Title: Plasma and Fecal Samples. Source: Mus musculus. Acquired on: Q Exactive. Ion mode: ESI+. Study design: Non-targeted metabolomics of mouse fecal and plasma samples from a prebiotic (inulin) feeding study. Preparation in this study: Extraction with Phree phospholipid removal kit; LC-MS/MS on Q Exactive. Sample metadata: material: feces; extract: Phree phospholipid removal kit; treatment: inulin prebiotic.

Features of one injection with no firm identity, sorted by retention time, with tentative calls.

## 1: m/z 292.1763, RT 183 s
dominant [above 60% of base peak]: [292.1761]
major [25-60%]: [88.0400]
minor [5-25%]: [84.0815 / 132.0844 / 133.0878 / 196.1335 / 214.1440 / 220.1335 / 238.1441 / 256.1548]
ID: Mass differences fit 2 H2O to 256.1548, 3 H2O to 238.1441. By mass alone: 88.0400 C3H6NO2+, 84.0815 C5H10N+.

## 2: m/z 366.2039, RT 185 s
dominant [above 60% of base peak]: [86.0971 [C5H12N+] / 157.1337 [C8H17N2O+]]
major [25-60%]: [120.0811 [C8H10N+] / 185.1287 [C9H17N2O2+]]
minor [5-25%]: [121.0651 [C8H9O+] / 136.0759 [C8H10NO+] / 182.0815 [C9H12NO3+] / 191.1182 [C11H15N2O+] / 246.1125 [C14H16NO3+] / 349.1336]
ID: [M+H]+ of C18H27N3O5; a weak lead is Ala-Ile-Tyr, CCC(C)C(NC(=O)C(C)N)C(=O)NC(Cc1ccc(O)cc1)C(=O)O or something close to it. Class: Polypeptides. Confidence 0.52.
Chance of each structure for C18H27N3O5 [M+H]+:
- Ile-Ala-Tyr, CCC(C)C(N)C(=O)NC(C)C(=O)NC(Cc1ccc(O)cc1)C(=O)O 17%
- Ala-Ile-Tyr, CCC(C)C(NC(=O)C(C)N)C(=O)NC(Cc1ccc(O)cc1)C(=O)O 10%
- Leu-Ala-Tyr, CC(C)CC(N)C(=O)NC(C)C(=O)NC(Cc1ccc(O)cc1)C(=O)O 6%
- not listed 67%

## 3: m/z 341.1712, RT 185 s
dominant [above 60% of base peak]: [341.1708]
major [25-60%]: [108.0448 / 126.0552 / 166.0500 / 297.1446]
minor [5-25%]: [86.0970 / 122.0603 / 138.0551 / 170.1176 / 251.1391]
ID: Reads as metal adduct ion. Confidence 0.56.

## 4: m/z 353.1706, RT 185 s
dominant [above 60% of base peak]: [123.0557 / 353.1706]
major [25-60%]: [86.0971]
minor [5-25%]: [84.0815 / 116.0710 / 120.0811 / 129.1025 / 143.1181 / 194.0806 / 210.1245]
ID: Candidate ion formulas, none certain: C17H25N2O6+ (score 0.86, explains 86%). The first would be C17H24N2O6 as [M+H]+. Under C17H25N2O6+: main product ions: 194.0806 C10H12NO3+, 143.1181 C7H15N2O+, 129.1025 C6H13N2O+, 123.0557 C6H7N2O+, 120.0811 C8H10N+, 116.0710 C5H10NO2+, 86.0971 C5H12N+, 84.0815 C5H10N+.

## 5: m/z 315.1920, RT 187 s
dominant [above 60% of base peak]: [315.1917 [precursor]]
major [25-60%]: [111.0557 [C5H7N2O+] / 157.0610 [C6H9N2O3+]]
trace [below 5%]: [81.0706 / 83.0611 / 86.0971 / 141.1275 / 152.1436 / 257.1861 [C13H25N2O3+] / 269.1861 [C14H25N2O3+]]
ID: Tentative composition C15H27N2O5+. A better scan would help confirm this. Confidence 0.59.

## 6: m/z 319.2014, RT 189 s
dominant [above 60% of base peak]: [319.2017 [precursor]]
minor [5-25%]: [84.0815 [C5H10N+] / 86.0971 [C5H12N+] / 126.0917 [C7H12NO+] / 130.0866 [C6H12NO2+] / 148.1123 [C10H14N+]]
trace [below 5%]: [128.1074 [C7H14NO+] / 129.1026 [C6H13N2O+] / 275.2129 [C17H27N2O+] / 277.1914 [C16H25N2O2+]]
ID: Likely formula C18H26N2O3 ([M+H]+, ion C18H27N2O3+). Confidence 0.76.

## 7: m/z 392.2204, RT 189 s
dominant [above 60% of base peak]: [116.0710 [C5H10NO2+] / 136.0759 [C8H10NO+] / 249.1599 [C14H21N2O2+]]
major [25-60%]: [86.0971 [C5H12N+]]
minor [5-25%]: [149.0236 [C8H5O3+] / 277.1551 [C15H21N2O3+]]
trace [below 5%]: [84.0815 / 157.1337 / 289.2025 / 335.2078]
ID: Likely formula C20H29N3O5 ([M+H]+, ion C20H30N3O5+). Class: Carboxylic acids and derivatives. Confidence 0.96.
Chance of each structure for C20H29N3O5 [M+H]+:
- Leu-Tyr-Pro, CC(C)CC(N)C(=O)NC(Cc1ccc(O)cc1)C(=O)N1CCCC1C(=O)O 20%
- Ile-Tyr-Pro, CCC(C)C(N)C(=O)NC(Cc1ccc(O)cc1)C(=O)N1CCCC1C(=O)O 11%
- not listed 69%

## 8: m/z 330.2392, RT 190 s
dominant [above 60% of base peak]: [86.0971 [C5H12N+] / 185.1651 [C10H21N2O+]]
major [25-60%]: [213.1599 [C11H21N2O2+]]
minor [5-25%]: [132.0446 [C8H6NO+] / 231.1705 [C11H23N2O3+]]
trace [below 5%]: [116.0711 / 118.0865 / 244.1082]
ID: Likely formula C16H31N3O4 ([M+H]+, ion C16H32N3O4+). Confidence 0.96.
Chance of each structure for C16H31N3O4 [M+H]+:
- Leu-Val-Val, CC(C)CC(N)C(=O)NC(C(=O)NC(C(=O)O)C(C)C)C(C)C 11%
- Ile-Val-Val, CCC(C)C(N)C(=O)NC(C(=O)NC(C(=O)O)C(C)C)C(C)C 5%
- Val-Ile-Val, CCC(C)C(NC(=O)C(N)C(C)C)C(=O)NC(C(=O)O)C(C)C 5%
- Val-Leu-Val, CC(C)CC(NC(=O)C(N)C(C)C)C(=O)NC(C(=O)O)C(C)C 3%
- not listed 76%

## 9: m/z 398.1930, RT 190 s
dominant [above 60% of base peak]: [352.1868 [C17H26N3O5+] / 398.1921 [precursor]]
minor [5-25%]: [110.0717 [C5H8N3+] / 316.1657 [C17H22N3O3+] / 317.1496 [C17H21N2O4+] / 334.1762 [C17H24N3O4+]]
trace [below 5%]: [318.1811 / 319.1652 [C17H23N2O4+] / 337.1756 [C17H25N2O5+] / 380.1810]
ID: Tentative composition C18H28N3O7+. Confidence 0.64.

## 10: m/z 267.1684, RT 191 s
dominant [above 60% of base peak]: [267.1681 [precursor]]
minor [5-25%]: [154.0841 [C6H13NNaO2+]]
trace [below 5%]: [86.0971 [C5H12N+] / 108.0800 / 120.0811 [C8H10N+] / 154.0488 [C5H9NNaO3+] / 180.1019 [C10H14NO2+] / 221.1650 / 224.1286 / 249.1133]
ID: [M+Na]+ of C12H24N2O3; a weak lead is Leucylleucine, CC(C)CC(N)C(=O)NC(CC(C)C)C(=O)O or something close to it. Class: Carboxylic acids and derivatives. Confidence 0.56.
Chance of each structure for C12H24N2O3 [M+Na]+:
- Leucylleucine, CC(C)CC(N)C(=O)NC(CC(C)C)C(=O)O 25%
- Isoleucylisoleucine, CCC(C)C(N)C(=O)NC(C(=O)O)C(C)CC 16%
- H-Ile-Leu-OH, CCC(C)C(N)C(=O)NC(CC(C)C)C(=O)O 13%
- H-Leu-Ile-OH, CCC(C)C(NC(=O)C(N)CC(C)C)C(=O)O 4%
- not listed 42%

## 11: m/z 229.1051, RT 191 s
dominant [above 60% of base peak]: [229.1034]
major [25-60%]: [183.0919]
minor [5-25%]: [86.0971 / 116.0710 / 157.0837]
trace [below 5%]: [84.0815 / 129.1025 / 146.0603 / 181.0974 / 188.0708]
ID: By mass alone: 86.0971 C5H12N+.

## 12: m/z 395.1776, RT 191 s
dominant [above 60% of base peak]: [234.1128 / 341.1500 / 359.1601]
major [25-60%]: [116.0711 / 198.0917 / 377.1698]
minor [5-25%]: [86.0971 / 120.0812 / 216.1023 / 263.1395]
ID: By mass alone: 120.0812 C8H10N+, 116.0711 C5H10NO2+, 86.0971 C5H12N+. Candidate ion formulas, none certain: C17H28N2NaO7+ (score 0.20, explains 100%).

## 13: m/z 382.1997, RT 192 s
dominant [above 60% of base peak]: [382.1986 [precursor]]
major [25-60%]: [86.0971 [C5H12N+] / 110.0718 [C5H8N3+] / 173.1288 [C8H17N2O2+] / 251.1507 [C11H23O6+]]
minor [5-25%]: [84.0815 [C5H10N+] / 234.1242 [C12H16N3O2+] / 269.1607 / 283.1289 [C13H19N2O5+] / 336.1922 [C17H26N3O4+]]
ID: Tentative composition C18H28N3O6+. A better scan would help confirm this. Confidence 0.69.
Chance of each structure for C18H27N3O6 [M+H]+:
- Ser-Ile-Tyr, CCC(C)C(NC(=O)C(N)CO)C(=O)NC(Cc1ccc(O)cc1)C(=O)O 9%
- Ser-Leu-Tyr, CC(C)CC(NC(=O)C(N)CO)C(=O)NC(Cc1ccc(O)cc1)C(=O)O 8%
- Ile-Ser-Tyr, CCC(C)C(N)C(=O)NC(CO)C(=O)NC(Cc1ccc(O)cc1)C(=O)O 8%
- Leu-Ser-Tyr, CC(C)CC(N)C(=O)NC(CO)C(=O)NC(Cc1ccc(O)cc1)C(=O)O 3%
- Thr-Val-Tyr, CC(C)C(NC(=O)C(N)C(C)O)C(=O)NC(Cc1ccc(O)cc1)C(=O)O 3%
- not listed 69%

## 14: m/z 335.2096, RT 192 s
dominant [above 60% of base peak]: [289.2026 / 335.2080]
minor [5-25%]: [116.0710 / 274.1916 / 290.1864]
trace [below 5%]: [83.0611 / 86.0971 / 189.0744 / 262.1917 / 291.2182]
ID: By mass alone: 116.0710 C5H10NO2+. Candidate ion formulas, none certain: C17H27N4O3+ (score 0.22, explains 96%).

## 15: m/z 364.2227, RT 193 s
dominant [above 60% of base peak]: [364.2218 [precursor]]
major [25-60%]: [138.0528 [C5H9NNaO2+] / 267.1682 [C12H24N2NaO3+]]
minor [5-25%]: [86.0971 [C5H12N+] / 129.1025 [C6H13N2O+] / 154.0844 [C6H13NNaO2+] / 263.1393 [C14H19N2O3+]]
trace [below 5%]: [116.0711 [C5H10NO2+] / 120.0811 [C8H10N+] / 221.1288 [C12H17N2O2+]]
ID: Likely formula C17H31N3O4 ([M+Na]+, ion C17H31N3NaO4+). Another ion of the same compound would help confirm this. Confidence 0.77.

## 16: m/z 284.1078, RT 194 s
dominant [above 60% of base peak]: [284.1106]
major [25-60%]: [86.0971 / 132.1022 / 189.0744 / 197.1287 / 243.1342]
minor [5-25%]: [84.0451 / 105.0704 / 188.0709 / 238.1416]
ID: By mass alone: 105.0704 C8H9+, 86.0971 C5H12N+, 84.0451 C4H6NO+.

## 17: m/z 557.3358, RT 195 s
dominant [above 60% of base peak]: [191.0705 [C11H11O3+] / 557.3346 [precursor]]
minor [5-25%]: [84.0815 [C5H10N+] / 86.0971 [C5H12N+] / 112.1125 [C7H14N+] / 116.0711 [C5H10NO2+] / 129.1390 [C7H17N2+] / 213.1237 [C10H17N2O3+] / 248.1285 [C14H18NO3+] / 393.2470 [C29H31N+•]]
ID: Tentative composition C30H45N4O6+. Confidence 0.56.

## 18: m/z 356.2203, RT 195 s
dominant [above 60% of base peak]: [356.2189 [precursor]]
major [25-60%]: [110.0718 [C5H8N3+ histidine immonium] / 268.2022 [C14H26N3O2+]]
minor [5-25%]: [95.0610 [C5H7N2+] / 152.0820 [C7H10N3O+] / 156.0770 [C6H10N3O2+] / 198.0875 [C8H12N3O3+ (piece *n1cnc(CC(NC(C)=O)C(=O)O)c1)] / 253.1371 / 310.2128 [C16H28N3O3+] / 314.2076 [C15H28N3O4+]]
ID: [M+H]+ of C17H29N3O5, probably N(alpha)-acetyl-N(tele)-(1,4-dihydroxynonan-3-yl)-histidine, CCCCCC(O)C(CCO)n1cnc(CC(NC(C)=O)C(=O)O)c1. Class: Carboxylic acids and derivatives. Confidence 0.74.
Chance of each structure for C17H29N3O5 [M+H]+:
- N(alpha)-acetyl-N(tele)-(1,4-dihydroxynonan-3-yl)-histidine, CCCCCC(O)C(CCO)n1cnc(CC(NC(C)=O)C(=O)O)c1 74%
- not listed 26%

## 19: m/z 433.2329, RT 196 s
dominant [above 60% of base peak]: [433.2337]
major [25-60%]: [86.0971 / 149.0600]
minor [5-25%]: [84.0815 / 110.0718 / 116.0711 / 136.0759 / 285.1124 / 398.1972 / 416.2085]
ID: Mass differences fit NH3 to 416.2085, H2O + NH3 to 398.1972. Candidate ion formulas, none certain: C23H33N2O6+ (score 0.84, explains 87%). The first would be C23H32N2O6 as [M+H]+. Under C23H33N2O6+: peaks explained: 416.2085 C23H30NO6+, 398.1972 C23H28NO5+, 285.1124 C17H17O4+, 149.0600 C9H9O2+, 136.0759 C8H10NO+, 116.0711 C5H10NO2+, 86.0971 C5H12N+, 84.0815 C5H10N+.

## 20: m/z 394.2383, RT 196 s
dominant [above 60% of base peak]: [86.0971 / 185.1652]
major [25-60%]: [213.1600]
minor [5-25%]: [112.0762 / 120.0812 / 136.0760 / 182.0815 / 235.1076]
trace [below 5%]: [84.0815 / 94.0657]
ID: By mass alone: 120.0812 C8H10N+, 112.0762 C6H10NO+, 86.0971 C5H12N+.

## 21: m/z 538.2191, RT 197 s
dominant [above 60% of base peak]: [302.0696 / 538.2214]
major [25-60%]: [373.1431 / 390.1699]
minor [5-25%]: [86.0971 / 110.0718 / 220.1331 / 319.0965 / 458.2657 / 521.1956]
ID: Mass differences fit NH3 to 521.1956. By mass alone: 86.0971 C5H12N+. Candidate ion formulas, none certain: C28H32N3O8+ (score 0.47, explains 96%); C25H36N3O8S+ (score 0.12, explains 100%); C29H36N3O3S2+ (score 0.10, explains 100%).

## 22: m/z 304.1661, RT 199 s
dominant [above 60% of base peak]: [188.0709 [C11H10NO2+] / 205.0975 [C11H13N2O2+]]
major [25-60%]: [304.1684 [precursor]]
minor [5-25%]: [118.0503 [C4H8NO3+] / 144.0811 [C10H10N+] / 146.0603 [C9H8NO+] / 159.0920 [C10H11N2+] / 244.1545 / 286.1648 / 287.1392 [C16H19N2O3+]]
ID: Likely Val-trp, CC(C)C(N)C(=O)NC(Cc1c[nH]c2ccccc12)C(=O)O or a close isomer (C16H21N3O3, [M+H]+). Class: Carboxylic acids and derivatives. Confidence 0.73.
Chance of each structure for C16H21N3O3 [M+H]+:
- Val-trp, CC(C)C(N)C(=O)NC(Cc1c[nH]c2ccccc12)C(=O)O 24%
- tryptophylvaline, CC(C)C(NC(=O)C(N)Cc1c[nH]c2ccccc12)C(=O)O 9%
- not listed 67%

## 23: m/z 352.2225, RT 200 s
dominant [above 60% of base peak]: [352.2214 [precursor]]
major [25-60%]: [253.1526 [C11H22N2NaO3+]]
minor [5-25%]: [86.0971 [C5H12N+] / 120.0812 [C8H10N+] / 140.0685 [C5H11NNaO2+] / 150.0529 [C6H9NNaO2+] / 207.1132]
trace [below 5%]: [84.0815 [C5H10N+] / 116.0711 [C5H10NO2+] / 162.0550 [C9H8NO2+]]
ID: Tentative composition C16H31N3NaO4+. Confidence 0.60.

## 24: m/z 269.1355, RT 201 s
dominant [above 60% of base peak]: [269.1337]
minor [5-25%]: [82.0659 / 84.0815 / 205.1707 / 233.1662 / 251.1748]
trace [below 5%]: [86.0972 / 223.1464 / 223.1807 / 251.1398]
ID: Unassigned.

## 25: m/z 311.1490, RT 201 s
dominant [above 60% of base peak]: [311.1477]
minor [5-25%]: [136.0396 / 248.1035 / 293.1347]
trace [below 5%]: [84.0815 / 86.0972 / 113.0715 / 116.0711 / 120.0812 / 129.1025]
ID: By mass alone: 120.0812 C8H10N+, 116.0711 C5H10NO2+, 113.0715 C5H9N2O+, 86.0972 C5H12N+, 84.0815 C5H10N+.

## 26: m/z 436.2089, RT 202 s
dominant [above 60% of base peak]: [150.0916 [C9H12NO+] / 382.1766 [C21H24N3O4+]]
major [25-60%]: [186.1127 [C9H16NO3+]]
minor [5-25%]: [168.1022 [C9H14NO2+] / 188.0709 [C11H10NO2+] / 195.1131 [C10H15N2O2+] / 210.0916 [C14H12NO+] / 283.1079 / 364.1659 [C21H22N3O3+] / 400.1870 [C21H26N3O5+]]
ID: Tentative composition C21H30N3O7+. Another ion of the same compound would help confirm this. Confidence 0.88.

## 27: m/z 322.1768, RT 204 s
dominant [above 60% of base peak]: [120.0811 [C8H10N+] / 166.0864 [C9H12NO2+] / 223.1079 [C11H15N2O3+]]
major [25-60%]: [157.0973 [C7H13N2O2+] / 177.1024 [C10H13N2O+]]
minor [5-25%]: [129.1025 [C6H13N2O+] / 322.1766 [precursor]]
trace [below 5%]: [86.0971 / 205.0974 / 277.1548 [C15H21N2O3+]]
ID: Likely Val-Gly-Phe, CC(C)C(N)C(=O)NCC(=O)NC(Cc1ccccc1)C(=O)O or a close isomer (C16H23N3O4, [M+H]+). Class: Polypeptides. Confidence 0.74.
Chance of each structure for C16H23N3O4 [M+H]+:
- Val-Gly-Phe, CC(C)C(N)C(=O)NCC(=O)NC(Cc1ccccc1)C(=O)O 74%
- not listed 26%

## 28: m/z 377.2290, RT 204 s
dominant [above 60% of base peak]: [243.0877 / 323.1967 [C17H27N2O4+]]
major [25-60%]: [164.1071 [C10H14NO+] / 200.1282 [C10H18NO3+]]
minor [5-25%]: [86.0970 [C5H12N+] / 166.1227 [C10H16NO+] / 172.0870 / 182.1177 [C10H16NO2+] / 295.2015 [C16H27N2O3+] / 359.2181 [C17H31N2O6+]]
ID: Likely formula C17H32N2O7 ([M+H]+, ion C17H33N2O7+). A better scan would help confirm this. Confidence 0.80.

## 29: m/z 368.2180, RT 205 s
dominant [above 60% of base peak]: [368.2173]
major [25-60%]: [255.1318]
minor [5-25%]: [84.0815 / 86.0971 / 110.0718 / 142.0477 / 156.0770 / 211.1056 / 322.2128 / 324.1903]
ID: Mass differences fit CH2O2 to 322.2128. By mass alone: 156.0770 C6H10N3O2+, 86.0971 C5H12N+, 84.0815 C5H10N+.

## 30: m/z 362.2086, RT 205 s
dominant [above 60% of base peak]: [116.0710 [C5H10NO2+] / 120.0811 [C8H10N+] / 219.1494 [C13H19N2O+]]
minor [5-25%]: [190.1075 [C8H16NO4+] / 247.1443 [C14H19N2O2+] / 263.1392 [C14H19N2O3+] / 326.2330 / 344.2437 / 362.2137]
trace [below 5%]: [86.0971 [C5H12N+]]
ID: [M+H]+ of C19H27N3O4; a weak lead is Phe-Val-Pro, CC(C)C(NC(=O)C(N)Cc1ccccc1)C(=O)N1CCCC1C(=O)O or something close to it. Class: Carboxylic acids and derivatives. Confidence 0.51.
Chance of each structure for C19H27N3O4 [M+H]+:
- Phe-Val-Pro, CC(C)C(NC(=O)C(N)Cc1ccccc1)C(=O)N1CCCC1C(=O)O 9%
- Val-Phe-Pro, CC(C)C(N)C(=O)NC(Cc1ccccc1)C(=O)N1CCCC1C(=O)O 7%
- not listed 84%
